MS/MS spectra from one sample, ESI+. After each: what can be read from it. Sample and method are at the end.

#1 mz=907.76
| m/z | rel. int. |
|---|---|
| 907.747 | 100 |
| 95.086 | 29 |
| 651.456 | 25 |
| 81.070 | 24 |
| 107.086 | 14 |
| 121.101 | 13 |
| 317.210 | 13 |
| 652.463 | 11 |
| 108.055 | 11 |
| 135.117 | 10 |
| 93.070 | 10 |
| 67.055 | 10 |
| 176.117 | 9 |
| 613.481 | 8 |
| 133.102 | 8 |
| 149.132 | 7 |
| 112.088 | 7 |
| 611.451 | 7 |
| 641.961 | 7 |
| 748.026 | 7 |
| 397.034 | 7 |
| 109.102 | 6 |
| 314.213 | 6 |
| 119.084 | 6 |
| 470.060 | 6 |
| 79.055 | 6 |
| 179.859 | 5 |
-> Small ions: 149.132 C11H17+, 112.088 C5H10N3+, 109.102 C8H13+, 107.086 C8H11+, 95.086 C7H11+, 93.070 C7H9+, 81.070 C6H9+, 79.055 C6H7+, 67.055 C5H7+. Elutes at 10.9 min.

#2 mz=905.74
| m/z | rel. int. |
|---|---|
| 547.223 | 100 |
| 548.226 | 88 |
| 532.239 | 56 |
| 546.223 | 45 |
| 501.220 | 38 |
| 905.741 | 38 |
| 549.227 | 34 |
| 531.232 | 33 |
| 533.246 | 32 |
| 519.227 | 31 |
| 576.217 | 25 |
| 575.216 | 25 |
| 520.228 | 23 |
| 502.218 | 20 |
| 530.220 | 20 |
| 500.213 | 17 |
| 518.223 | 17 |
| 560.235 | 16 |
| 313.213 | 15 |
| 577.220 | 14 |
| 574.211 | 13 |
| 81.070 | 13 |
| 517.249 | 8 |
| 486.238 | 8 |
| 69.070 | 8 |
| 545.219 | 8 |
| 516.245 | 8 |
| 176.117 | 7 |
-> Small ions: 81.070 C6H9+, 69.070 C5H9+. Elutes at 11.0 min.

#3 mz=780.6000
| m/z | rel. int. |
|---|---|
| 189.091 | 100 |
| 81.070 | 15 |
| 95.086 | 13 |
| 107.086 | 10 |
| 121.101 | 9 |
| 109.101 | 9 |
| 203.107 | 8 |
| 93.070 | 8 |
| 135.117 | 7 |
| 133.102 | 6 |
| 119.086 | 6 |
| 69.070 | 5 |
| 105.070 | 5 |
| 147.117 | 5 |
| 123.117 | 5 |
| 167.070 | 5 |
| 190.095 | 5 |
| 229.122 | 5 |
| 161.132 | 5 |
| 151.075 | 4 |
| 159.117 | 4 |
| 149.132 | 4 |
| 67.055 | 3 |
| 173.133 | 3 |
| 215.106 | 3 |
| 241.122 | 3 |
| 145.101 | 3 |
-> Small ions: 119.086 C9H11+, 109.101 C8H13+, 107.086 C8H11+, 105.070 C8H9+, 95.086 C7H11+, 93.070 C7H9+, 81.070 C6H9+, 69.070 C5H9+. Elutes at 11.0 min.

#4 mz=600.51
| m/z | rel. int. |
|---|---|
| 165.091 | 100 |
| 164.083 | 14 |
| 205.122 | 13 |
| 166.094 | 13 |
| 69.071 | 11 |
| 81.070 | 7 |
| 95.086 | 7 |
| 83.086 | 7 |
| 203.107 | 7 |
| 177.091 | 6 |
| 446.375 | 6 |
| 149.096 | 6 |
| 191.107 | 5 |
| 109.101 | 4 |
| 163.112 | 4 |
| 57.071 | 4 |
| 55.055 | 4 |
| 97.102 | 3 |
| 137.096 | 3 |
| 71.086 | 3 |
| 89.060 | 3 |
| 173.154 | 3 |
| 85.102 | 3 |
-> Small ions: 149.096 C10H13O+, 95.086 C7H11+, 83.086 C6H11+, 81.070 C6H9+. Elutes at 10.9 min.

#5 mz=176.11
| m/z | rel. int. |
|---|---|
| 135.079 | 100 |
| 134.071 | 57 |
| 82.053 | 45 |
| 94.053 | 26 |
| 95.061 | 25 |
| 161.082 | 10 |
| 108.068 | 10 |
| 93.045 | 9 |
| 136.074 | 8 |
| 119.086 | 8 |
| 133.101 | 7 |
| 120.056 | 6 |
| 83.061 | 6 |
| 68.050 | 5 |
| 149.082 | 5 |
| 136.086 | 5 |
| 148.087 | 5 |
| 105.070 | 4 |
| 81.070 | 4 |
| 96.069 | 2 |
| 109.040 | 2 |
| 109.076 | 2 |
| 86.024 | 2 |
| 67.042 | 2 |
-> Not annotated. Elutes at 10.9 min.

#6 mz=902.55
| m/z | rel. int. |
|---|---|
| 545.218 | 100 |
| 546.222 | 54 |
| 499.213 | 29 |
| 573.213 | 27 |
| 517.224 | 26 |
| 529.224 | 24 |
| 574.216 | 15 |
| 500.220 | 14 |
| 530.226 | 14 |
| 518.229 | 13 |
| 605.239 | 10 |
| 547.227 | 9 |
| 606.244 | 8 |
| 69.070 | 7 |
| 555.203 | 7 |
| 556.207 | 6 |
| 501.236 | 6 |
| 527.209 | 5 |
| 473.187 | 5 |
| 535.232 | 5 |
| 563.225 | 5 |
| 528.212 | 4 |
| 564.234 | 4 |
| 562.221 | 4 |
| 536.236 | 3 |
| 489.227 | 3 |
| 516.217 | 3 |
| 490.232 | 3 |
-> Likely formula C55H72N4O7 ([M+H]+, ion C55H73N4O7+). The selected precursor is its M+1 isotope peak. Elutes at 10.9 min.

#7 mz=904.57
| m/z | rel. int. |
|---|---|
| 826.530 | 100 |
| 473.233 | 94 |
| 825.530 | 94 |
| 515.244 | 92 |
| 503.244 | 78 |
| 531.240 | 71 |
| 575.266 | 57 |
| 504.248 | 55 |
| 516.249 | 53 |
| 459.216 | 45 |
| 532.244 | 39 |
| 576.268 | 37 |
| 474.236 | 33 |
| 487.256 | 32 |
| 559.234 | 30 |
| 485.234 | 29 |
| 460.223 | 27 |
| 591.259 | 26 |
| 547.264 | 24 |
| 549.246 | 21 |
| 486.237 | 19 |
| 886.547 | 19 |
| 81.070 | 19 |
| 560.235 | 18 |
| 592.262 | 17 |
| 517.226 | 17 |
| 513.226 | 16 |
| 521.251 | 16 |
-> Ion formula probably C55H75N4O7+. The selected precursor is its M+1 isotope peak. Elutes at 10.8 min.

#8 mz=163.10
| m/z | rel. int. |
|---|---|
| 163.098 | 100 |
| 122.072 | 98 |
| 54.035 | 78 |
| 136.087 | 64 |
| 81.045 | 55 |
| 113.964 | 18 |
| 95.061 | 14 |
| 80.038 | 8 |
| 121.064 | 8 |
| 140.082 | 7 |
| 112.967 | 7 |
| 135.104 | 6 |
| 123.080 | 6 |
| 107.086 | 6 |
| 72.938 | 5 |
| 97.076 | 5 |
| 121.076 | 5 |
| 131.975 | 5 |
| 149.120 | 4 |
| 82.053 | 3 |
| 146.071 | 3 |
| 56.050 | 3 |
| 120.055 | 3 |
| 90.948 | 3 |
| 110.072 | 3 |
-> Small ions: 136.087 C7H10N3+, 123.080 C8H11O+, 122.072 C6H8N3+, 121.064 C8H9O+, 107.086 C8H11+, 95.061 C5H7N2+, 81.045 C4H5N2+. Elutes at 10.9 min.

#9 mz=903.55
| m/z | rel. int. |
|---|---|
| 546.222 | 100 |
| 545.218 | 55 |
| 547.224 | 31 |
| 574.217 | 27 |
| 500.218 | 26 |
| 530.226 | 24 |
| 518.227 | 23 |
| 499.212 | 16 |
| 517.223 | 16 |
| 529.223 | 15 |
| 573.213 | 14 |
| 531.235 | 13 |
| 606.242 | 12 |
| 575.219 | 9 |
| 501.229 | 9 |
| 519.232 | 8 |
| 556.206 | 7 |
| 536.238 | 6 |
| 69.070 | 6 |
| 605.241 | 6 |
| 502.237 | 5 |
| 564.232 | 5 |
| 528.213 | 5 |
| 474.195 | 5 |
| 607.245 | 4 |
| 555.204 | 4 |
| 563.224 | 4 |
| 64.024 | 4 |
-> Ion formula probably C55H73N4O7+. The selected precursor is its M+2 isotope peak. Elutes at 11.0 min.

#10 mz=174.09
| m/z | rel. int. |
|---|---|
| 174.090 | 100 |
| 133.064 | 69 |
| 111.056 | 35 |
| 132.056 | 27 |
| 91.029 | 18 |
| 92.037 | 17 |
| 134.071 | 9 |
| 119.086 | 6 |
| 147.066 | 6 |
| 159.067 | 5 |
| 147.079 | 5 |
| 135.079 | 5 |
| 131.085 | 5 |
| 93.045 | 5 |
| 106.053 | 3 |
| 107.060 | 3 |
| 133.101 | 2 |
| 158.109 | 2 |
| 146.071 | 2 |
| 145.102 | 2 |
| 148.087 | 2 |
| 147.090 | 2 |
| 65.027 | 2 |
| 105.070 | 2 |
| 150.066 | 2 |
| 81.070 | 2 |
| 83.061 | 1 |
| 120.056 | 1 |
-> Small ions: 159.067 C8H7N4+, 147.066 C7H7N4+, 134.071 C7H8N3+, 132.056 C7H6N3+, 131.085 C10H11+, 119.086 C9H11+. Elutes at 10.9 min.

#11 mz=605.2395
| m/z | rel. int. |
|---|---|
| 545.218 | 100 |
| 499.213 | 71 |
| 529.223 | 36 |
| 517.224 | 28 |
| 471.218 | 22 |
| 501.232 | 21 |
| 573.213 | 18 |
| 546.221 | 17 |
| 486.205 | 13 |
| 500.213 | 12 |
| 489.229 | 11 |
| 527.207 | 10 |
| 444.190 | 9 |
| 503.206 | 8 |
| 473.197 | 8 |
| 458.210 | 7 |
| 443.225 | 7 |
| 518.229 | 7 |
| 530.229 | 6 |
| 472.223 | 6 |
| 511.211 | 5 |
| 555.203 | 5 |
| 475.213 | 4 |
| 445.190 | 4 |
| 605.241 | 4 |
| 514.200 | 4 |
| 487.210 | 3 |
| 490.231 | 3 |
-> Not annotated. Elutes at 11.0 min.

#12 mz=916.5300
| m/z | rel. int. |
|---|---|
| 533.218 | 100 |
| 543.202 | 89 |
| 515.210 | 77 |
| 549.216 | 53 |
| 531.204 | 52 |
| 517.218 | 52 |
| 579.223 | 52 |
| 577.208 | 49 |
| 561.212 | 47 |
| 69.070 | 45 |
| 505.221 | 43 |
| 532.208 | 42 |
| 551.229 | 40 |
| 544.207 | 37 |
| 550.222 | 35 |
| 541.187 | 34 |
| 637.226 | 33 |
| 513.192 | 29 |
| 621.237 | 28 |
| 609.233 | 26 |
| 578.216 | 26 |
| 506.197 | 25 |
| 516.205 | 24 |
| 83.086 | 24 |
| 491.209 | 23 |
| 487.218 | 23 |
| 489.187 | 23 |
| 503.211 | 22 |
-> Small ions: 83.086 C6H11+, 69.070 C5H9+. Elutes at 11.0 min.

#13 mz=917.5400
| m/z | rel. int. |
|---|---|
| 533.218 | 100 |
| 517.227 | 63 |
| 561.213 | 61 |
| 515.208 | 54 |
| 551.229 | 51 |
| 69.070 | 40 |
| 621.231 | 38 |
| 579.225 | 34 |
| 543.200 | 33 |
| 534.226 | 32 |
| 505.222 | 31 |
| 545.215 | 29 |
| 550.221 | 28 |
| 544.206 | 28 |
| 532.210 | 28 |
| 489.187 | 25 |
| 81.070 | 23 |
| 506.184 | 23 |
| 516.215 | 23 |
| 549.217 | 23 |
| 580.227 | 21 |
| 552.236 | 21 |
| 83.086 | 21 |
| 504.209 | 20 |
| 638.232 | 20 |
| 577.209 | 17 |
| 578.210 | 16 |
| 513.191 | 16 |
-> Small ions: 83.086 C6H11+, 81.070 C6H9+, 69.070 C5H9+. Elutes at 11.0 min.

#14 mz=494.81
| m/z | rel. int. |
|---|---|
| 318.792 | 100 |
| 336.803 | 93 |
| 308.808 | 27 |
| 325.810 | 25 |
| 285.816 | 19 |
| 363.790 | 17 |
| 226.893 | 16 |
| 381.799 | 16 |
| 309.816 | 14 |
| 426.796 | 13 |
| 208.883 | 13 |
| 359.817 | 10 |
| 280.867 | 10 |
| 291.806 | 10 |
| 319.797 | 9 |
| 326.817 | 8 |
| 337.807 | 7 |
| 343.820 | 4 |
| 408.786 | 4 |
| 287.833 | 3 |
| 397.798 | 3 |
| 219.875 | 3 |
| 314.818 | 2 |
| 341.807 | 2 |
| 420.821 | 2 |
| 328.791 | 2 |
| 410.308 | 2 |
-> Likely inorganic or metal-containing ion. Elutes at 10.9 min.

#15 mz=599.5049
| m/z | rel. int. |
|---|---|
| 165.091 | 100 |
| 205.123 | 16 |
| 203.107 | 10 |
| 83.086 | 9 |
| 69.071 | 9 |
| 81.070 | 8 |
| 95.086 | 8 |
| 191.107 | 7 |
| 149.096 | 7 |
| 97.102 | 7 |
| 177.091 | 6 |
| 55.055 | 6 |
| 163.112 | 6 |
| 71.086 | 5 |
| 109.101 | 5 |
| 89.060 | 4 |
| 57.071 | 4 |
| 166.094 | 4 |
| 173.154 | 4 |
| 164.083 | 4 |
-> Small ions: 163.112 C11H15O+, 149.096 C10H13O+, 97.102 C7H13+, 95.086 C7H11+, 83.086 C6H11+, 81.070 C6H9+, 71.086 C5H11+. Elutes at 10.8 min.

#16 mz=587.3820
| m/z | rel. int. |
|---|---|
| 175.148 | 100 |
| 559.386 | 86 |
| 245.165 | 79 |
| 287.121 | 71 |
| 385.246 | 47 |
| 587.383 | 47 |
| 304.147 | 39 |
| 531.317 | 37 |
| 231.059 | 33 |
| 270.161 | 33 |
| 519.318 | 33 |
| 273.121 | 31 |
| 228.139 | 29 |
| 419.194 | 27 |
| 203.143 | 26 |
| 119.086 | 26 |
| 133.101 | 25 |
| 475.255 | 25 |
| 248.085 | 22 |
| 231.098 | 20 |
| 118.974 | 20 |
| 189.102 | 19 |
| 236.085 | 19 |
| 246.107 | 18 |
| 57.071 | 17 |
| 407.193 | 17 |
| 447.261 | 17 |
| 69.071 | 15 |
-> Small ions: 119.086 C9H11+. Elutes at 10.8 min.

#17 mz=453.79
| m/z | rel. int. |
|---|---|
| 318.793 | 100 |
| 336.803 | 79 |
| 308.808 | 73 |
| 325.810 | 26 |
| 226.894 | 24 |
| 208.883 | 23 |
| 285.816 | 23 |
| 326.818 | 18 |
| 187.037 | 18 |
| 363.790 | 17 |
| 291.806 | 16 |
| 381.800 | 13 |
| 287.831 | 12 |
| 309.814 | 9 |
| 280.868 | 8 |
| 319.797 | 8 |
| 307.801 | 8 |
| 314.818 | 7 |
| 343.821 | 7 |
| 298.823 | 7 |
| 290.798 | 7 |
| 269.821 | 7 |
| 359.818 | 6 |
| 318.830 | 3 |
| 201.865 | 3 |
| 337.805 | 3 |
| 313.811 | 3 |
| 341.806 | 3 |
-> Likely inorganic or metal-containing ion. Elutes at 10.9 min.

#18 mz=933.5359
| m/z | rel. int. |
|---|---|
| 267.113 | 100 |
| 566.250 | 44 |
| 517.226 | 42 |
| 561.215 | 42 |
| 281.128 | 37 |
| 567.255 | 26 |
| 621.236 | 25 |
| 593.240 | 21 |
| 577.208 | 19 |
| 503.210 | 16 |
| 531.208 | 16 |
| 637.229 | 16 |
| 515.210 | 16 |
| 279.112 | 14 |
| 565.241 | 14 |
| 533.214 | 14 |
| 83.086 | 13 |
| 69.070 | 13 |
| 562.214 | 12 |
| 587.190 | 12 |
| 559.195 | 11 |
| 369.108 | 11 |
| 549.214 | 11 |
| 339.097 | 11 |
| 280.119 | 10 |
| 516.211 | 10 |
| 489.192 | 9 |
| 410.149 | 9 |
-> Small ions: 83.086 C6H11+, 69.070 C5H9+. Elutes at 11.0 min.

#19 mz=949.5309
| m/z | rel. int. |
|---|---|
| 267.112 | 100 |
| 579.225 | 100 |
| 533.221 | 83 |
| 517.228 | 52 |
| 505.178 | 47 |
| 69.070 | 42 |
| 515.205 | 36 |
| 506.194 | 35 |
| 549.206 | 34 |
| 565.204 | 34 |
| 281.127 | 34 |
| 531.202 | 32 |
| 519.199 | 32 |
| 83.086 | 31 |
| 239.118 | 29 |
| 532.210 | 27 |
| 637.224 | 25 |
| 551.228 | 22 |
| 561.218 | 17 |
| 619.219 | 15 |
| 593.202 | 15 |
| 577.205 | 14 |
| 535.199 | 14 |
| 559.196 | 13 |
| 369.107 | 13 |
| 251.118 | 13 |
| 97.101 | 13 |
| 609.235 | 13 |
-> Small ions: 97.101 C7H13+, 83.086 C6H11+, 69.070 C5H9+. Elutes at 11.0 min.

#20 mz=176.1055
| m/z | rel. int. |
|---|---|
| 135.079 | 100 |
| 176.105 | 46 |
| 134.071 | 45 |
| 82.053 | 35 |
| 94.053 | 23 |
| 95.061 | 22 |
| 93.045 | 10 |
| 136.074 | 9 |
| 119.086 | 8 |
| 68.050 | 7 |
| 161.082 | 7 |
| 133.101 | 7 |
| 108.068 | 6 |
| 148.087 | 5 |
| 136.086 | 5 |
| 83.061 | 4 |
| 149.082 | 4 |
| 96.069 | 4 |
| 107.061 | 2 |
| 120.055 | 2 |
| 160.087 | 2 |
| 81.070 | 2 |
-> Small ions: 161.082 C8H9N4+, 148.087 C8H10N3+, 134.071 C7H8N3+, 119.086 C9H11+, 68.050 C4H6N+. Elutes at 10.8 min.

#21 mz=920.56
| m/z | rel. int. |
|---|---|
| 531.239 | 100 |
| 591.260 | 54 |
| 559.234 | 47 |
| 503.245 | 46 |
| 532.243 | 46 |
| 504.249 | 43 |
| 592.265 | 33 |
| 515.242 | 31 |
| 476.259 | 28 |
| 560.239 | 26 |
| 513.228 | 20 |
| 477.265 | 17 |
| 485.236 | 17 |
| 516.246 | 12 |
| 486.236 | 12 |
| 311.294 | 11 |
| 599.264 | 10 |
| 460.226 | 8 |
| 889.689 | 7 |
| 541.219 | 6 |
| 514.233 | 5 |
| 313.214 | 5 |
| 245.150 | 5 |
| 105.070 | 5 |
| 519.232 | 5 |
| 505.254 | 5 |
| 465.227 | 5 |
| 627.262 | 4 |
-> Likely formula C55H74N4O8 ([M+H]+, ion C55H75N4O8+). The selected precursor is its M+1 isotope peak. Elutes at 10.7 min.

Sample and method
Species: Euphorbiaceae
Acquired on: Q-Exactive Plus
Preparation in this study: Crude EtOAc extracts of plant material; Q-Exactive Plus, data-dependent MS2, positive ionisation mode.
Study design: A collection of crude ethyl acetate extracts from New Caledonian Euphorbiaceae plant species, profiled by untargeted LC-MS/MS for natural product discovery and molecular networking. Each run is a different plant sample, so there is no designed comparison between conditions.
Sample: material: plant crude extract; setting: New Caledonia; extract: ethyl acetate; method: Q-Exactive Plus, ddMS2, positive mode
Dataset: New Caledonian Euphorbiaceae part1
